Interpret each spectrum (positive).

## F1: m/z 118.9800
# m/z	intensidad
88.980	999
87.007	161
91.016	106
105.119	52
Reads as inorganic or metal-containing ion. A better scan would help confirm this. RT 13.6 min.

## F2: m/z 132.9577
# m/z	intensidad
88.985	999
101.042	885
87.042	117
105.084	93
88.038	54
Reads as inorganic or metal-containing ion. A better scan would help confirm this. RT 13.7 min.

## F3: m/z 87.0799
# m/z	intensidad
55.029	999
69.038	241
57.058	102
Best ion formula, uncertain: C5H11O+. A better scan would help confirm this. Some main peaks are unassigned, so the spectrum may be mixed. RT 13.6 min.

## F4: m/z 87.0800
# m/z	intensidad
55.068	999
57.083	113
The ion is C5H11O+. A better scan would help confirm this. Some main peaks are unassigned, so the spectrum may be mixed. RT 13.6 min.

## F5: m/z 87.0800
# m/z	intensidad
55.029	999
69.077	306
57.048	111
The ion is C5H11O+. A better scan would help confirm this. Some main peaks are unassigned, so the spectrum may be mixed. RT 13.6 min.

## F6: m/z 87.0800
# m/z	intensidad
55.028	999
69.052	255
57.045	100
Best ion formula, uncertain: C5H11O+. A better scan would help confirm this. Some main peaks are unassigned, so the spectrum may be mixed. RT 13.7 min.

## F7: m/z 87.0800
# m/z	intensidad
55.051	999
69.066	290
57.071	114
Ion C5H11O+, likely [M+H]+ of C5H10O; structure open. Some main peaks are unassigned, so the spectrum may be mixed. RT 13.7 min.

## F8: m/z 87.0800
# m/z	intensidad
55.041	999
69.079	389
Best ion formula, uncertain: C5H11O+. A better scan would help confirm this. Some main peaks are unassigned, so the spectrum may be mixed. RT 13.8 min.

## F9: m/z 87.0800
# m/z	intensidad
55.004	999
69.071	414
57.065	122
The ion is C5H11O+. A better scan would help confirm this. Some main peaks are unassigned, so the spectrum may be mixed. RT 13.9 min.

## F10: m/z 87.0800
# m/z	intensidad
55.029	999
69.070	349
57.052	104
The ion is C5H11O+. A better scan would help confirm this. Some main peaks are unassigned, so the spectrum may be mixed. RT 13.8 min.

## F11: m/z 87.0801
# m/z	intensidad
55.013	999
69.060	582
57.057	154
Best ion formula, uncertain: C5H11O+. A better scan would help confirm this. Some main peaks are unassigned, so the spectrum may be mixed. RT 14.0 min.

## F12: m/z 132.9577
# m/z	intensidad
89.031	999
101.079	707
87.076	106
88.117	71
Reads as inorganic or metal-containing ion. A better scan would help confirm this. RT 13.9 min.

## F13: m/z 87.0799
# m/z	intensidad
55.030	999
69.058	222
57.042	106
Best ion formula, uncertain: C5H11O+. A better scan would help confirm this. Some main peaks are unassigned, so the spectrum may be mixed. RT 13.6 min.

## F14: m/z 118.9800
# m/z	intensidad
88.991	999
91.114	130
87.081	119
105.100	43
Reads as inorganic or metal-containing ion. A better scan would help confirm this. RT 13.7 min.

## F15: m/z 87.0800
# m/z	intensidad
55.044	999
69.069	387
Best ion formula, uncertain: C5H11O+. A better scan would help confirm this. Some main peaks are unassigned, so the spectrum may be mixed. RT 13.9 min.

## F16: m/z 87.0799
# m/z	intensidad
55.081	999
The ion is C5H11O+. A better scan would help confirm this. Some main peaks are unassigned, so the spectrum may be mixed. RT 13.7 min.

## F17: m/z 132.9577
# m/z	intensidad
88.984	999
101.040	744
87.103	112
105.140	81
Reads as inorganic or metal-containing ion. A better scan would help confirm this. RT 14.0 min.

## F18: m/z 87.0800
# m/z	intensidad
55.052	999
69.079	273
The ion is C5H11O+. A better scan would help confirm this. Some main peaks are unassigned, so the spectrum may be mixed. RT 13.6 min.

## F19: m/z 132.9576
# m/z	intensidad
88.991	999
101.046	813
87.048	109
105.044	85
Reads as inorganic or metal-containing ion. A better scan would help confirm this. RT 13.8 min.

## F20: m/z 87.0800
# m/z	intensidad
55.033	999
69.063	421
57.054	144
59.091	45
Best ion formula, uncertain: C5H11O+. A better scan would help confirm this. Some main peaks are unassigned, so the spectrum may be mixed. RT 13.8 min.

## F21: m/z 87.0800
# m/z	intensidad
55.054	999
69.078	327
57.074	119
Ion C5H11O+, likely [M+H]+ of C5H10O; structure open. A better scan would help confirm this. RT 13.8 min.
Structure candidates for C5H10O [M+H]+, most likely first: Isovaleraldehyde, CC(C)CC=O: 16% | 2-methylbutanal, CCC(C)C=O: 8% | 2-methyl-3-buten-2-ol, C=CC(C)(C)O: 5% | 2-penten-1-ol, CCC=CCO: 3% | something else: 68%
Peak formulas, by exact mass: 55.054 C4H7+ (loss of CH4O)

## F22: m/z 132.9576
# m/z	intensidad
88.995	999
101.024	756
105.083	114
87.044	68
Reads as inorganic or metal-containing ion. A better scan would help confirm this. RT 13.7 min.

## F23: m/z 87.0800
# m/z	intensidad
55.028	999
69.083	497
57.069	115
The ion is C5H11O+. A better scan would help confirm this. Some main peaks are unassigned, so the spectrum may be mixed. RT 13.9 min.

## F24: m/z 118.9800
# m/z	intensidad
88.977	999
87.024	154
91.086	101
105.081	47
Reads as inorganic or metal-containing ion. A better scan would help confirm this. RT 13.8 min.

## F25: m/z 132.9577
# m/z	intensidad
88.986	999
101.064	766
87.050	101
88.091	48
Reads as inorganic or metal-containing ion. A better scan would help confirm this. RT 13.8 min.

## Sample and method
Source: Homo sapiens
MS platform: LTQ Orbitrap Velos (Thermo Scientific)
Run details: material: maternal plasma
Title: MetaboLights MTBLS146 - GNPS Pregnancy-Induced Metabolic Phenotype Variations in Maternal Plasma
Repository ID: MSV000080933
